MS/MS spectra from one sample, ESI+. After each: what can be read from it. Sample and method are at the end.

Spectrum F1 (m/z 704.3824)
70.0653 71 "C4H8N+"; 74.0602 24 "C3H8NO+"; 86.0963 34 "C5H12N+"; 116.0706 6 "C5H10NO2+"; 143.0811 11 "C6H11N2O2+"; 157.0969 9 "C7H13N2O2+"; 161.0920 16 "C6H13N2O3+"; 171.0761 26 "C7H11N2O3+"; 183.1490 100 "C10H19N2O+"; 185.0917 9 "C8H13N2O3+"; 189.0861 15 "C7H13N2O4+"; 211.1440 60 "C11H19N2O2+"; 231.1710 10 "C11H23N2O3+"; 254.1132 12 "C11H16N3O4+"; 328.2222 67 "C16H30N3O4+"; 329.2247 7; 359.1566 9 "C14H23N4O7+"; 415.2552 8 "C19H35N4O6+"
ID: Best ion formula, uncertain: C30H54N7O12+. (p = 0.68). Eluted at 154 s.

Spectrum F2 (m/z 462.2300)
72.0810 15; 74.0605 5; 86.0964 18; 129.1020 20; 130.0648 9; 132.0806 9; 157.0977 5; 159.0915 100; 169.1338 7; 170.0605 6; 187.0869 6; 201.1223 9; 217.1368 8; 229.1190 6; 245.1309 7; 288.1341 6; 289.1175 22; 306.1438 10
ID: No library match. No formula scored well. By mass alone: 169.1338 C9H17N2O+, 159.0915 C10H11N2+, 132.0806 C9H10N+, 130.0648 C9H8N+, 129.1020 C6H13N2O+, 86.0964 C5H12N+, 72.0810 C4H10N+. Commonly read as 159.0915 (tryptophan immonium), 86.0964 (leucine or isoleucine immonium), though other structures fit. Eluted at 152 s.

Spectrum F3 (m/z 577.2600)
72.0810 65 "C4H10N+"; 86.0964 5 "C5H12N+"; 130.0501 5 "C5H8NO3+"; 130.0650 12 "C9H8N+"; 132.0805 13 "C9H10N+"; 159.0915 100 "C10H11N2+"; 160.0954 5; 170.0598 5 "C11H8NO+"; 173.0555 8 "C6H9N2O4+"; 244.1289 6 "C10H18N3O4+"; 272.1237 14 "C11H18N3O5+"; 288.1335 4 "C15H18N3O3+"; 289.1176 35 "C15H17N2O4+"; 306.1441 24 "C15H20N3O4+"; 458.2044 4
ID: Best ion formula, uncertain: C26H37N6O9+. (p = 0.51). Eluted at 157 s.

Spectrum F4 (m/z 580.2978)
70.0653 22 "C4H8N+"; 72.0809 39 "C4H10N+"; 86.0964 84 "C5H12N+"; 136.0755 100 "C8H10NO+"; 183.1497 14 "C10H19N2O+"; 187.1073 9 "C8H15N2O3+"; 205.0819 15 "C7H13N2O5+"; 211.1433 4 "C11H19N2O2+"; 215.1023 26 "C9H15N2O4+"; 235.1433 15 "C13H19N2O2+"; 249.1592 71 "C14H21N2O2+"; 277.1540 62 "C15H21N2O3+"; 304.1497 11 "C12H22N3O6+"; 378.1667 5 "C18H24N3O6+"
ID: Best ion formula, uncertain: C27H42N5O9+. (p = 0.77). Eluted at 154 s.
Ranked candidates for C27H41N5O9 [M+H]+: CCC(C)C(NC(=O)C(N)Cc1ccc(O)cc1)C(=O)NC(C(=O)NC(C)C(=O)NC(CC(=O)O)C(=O)O)C(C)C (in silico) (4%) | CC(C)CC(NC(=O)C(N)Cc1ccc(O)cc1)C(=O)NC(CC(=O)O)C(=O)NC(C(=O)NC(C)C(=O)O)C(C)C (in silico) (3%) | CCC(C)C(N)C(=O)NC(Cc1ccc(O)cc1)C(=O)NC(C(=O)NC(C)C(=O)NC(CC(=O)O)C(=O)O)C(C)C (in silico) (3%) | CC(C)CC(NC(=O)C(N)Cc1ccc(O)cc1)C(=O)NC(C)C(=O)NC(C(=O)NC(CC(=O)O)C(=O)O)C(C)C (in silico) (3%) | something else (87%)

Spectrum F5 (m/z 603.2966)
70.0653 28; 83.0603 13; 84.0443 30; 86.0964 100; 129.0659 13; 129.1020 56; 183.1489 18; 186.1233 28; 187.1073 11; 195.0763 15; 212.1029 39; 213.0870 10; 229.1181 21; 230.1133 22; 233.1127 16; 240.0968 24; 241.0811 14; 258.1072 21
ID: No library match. Tentative formulas, best first: C25H43N6O11+ 0.14. By mass alone: 129.1020 C6H13N2O+, 129.0659 C5H9N2O2+, 86.0964 C5H12N+, 84.0443 C4H6NO+, 83.0603 C4H7N2+, 70.0653 C4H8N+. Commonly read as 86.0964 (leucine or isoleucine immonium), 84.0443 (glutamate or glutamine fragment), 70.0653 (proline immonium), though other structures fit. Eluted at 155 s.

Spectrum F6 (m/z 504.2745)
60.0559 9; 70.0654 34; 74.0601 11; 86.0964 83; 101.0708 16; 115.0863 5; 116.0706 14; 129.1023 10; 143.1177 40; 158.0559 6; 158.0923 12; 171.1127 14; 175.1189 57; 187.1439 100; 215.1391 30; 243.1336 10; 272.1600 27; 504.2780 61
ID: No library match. No formula scored well. By mass alone: 171.1127 C8H15N2O2+, 158.0923 C6H12N3O2+, 143.1177 C7H15N2O+, 129.1023 C6H13N2O+, 116.0706 C5H10NO2+, 115.0863 C5H11N2O+, 101.0708 C4H9N2O+, 86.0964 C5H12N+, 74.0601 C3H8NO+, 70.0654 C4H8N+. Commonly read as 86.0964 (leucine or isoleucine immonium), 70.0654 (proline immonium), though other structures fit. Eluted at 155 s.

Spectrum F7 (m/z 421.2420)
70.0653 40 "C4H8N+"; 72.0809 3 "C4H10N+"; 84.0807 3 "C5H10N+"; 86.0964 48 "C5H12N+"; 98.0601 3 "C5H8NO+"; 110.0711 7 "C5H8N3+"; 126.0546 10 "C6H8NO2+"; 138.0526 18 "C5H9NNaO2+"; 167.1170 3 "C9H15N2O+"; 183.1495 11 "C10H19N2O+"; 195.1124 8 "C10H15N2O2+"; 211.1438 16 "C11H19N2O2+"; 225.1208 27 "C9H18N2NaO3+"; 308.1949 24 "C14H27N3NaO3+"; 322.1730 67 "C14H25N3NaO4+"; 323.1768 3; 393.2849 9; 421.2405 100 "C19H34N4NaO5+ (precursor)"
ID: Likely formula C19H34N4O5 ([M+Na]+, ion C19H34N4NaO5+). Likely class: Polypeptides. (p = 0.89). Eluted at 153 s.
Ranked candidates for C19H34N4O5 [M+Na]+: CCC(C)C(N)C(=O)NC(C)C(=O)N1CCCC1C(=O)NC(C(=O)O)C(C)C (in silico) (9%) | CC(C)CC(N)C(=O)NC(C)C(=O)N1CCCC1C(=O)NC(C(=O)O)C(C)C (in silico) (5%) | something else (86%)

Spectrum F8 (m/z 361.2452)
70.0654 55 "C4H8N+"; 72.0809 7 "C4H10N+"; 74.0603 8 "C3H8NO+"; 84.0808 73 "C5H10N+"; 86.0964 39 "C5H12N+"; 101.0709 15 "C4H9N2O+"; 110.0713 12 "C5H8N3+"; 120.0806 10 "C8H10N+"; 129.1020 100 "C6H13N2O+"; 130.0862 43 "C6H12NO2+"; 143.1176 10 "C7H15N2O+"; 147.1125 62 "C6H15N2O2+"; 156.0759 13 "C6H10N3O2+"; 187.1439 73 "C9H19N2O2+"; 215.1395 12 "C10H19N2O3+"; 247.1113 14; 301.2108 7 "C15H29N2O4+"; 361.2440 51 "C16H33N4O5+ (precursor)"
ID: Likely formula C16H32N4O5 ([M+H]+, ion C16H33N4O5+). Likely class: Polypeptides. (p = 0.97). Eluted at 157 s.
Ranked candidates for C16H32N4O5 [M+H]+: threonylisoleucyllysine, CCC(C)C(NC(=O)C(N)C(C)O)C(=O)NC(CCCCN)C(=O)O (18%) | threonylleucyllysine, CC(C)CC(NC(=O)C(N)C(C)O)C(=O)NC(CCCCN)C(=O)O (5%) | something else (77%)

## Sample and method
Sample origin: Mus musculus
Mass spectrometer: Q Exactive
Sleep: sleep deprivation
Extract: methanol-water (1:1)
Material: stool
Treatment: MV
Time: necropsy
Latitude and longitude as deposited: 42.06 N, 87.67 W
Method: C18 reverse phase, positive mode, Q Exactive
Strain: C57BL/6N
Project: ONR Primary - Stool
Keywords: sleep, GNPS, ONR, Stool, Metabolomics
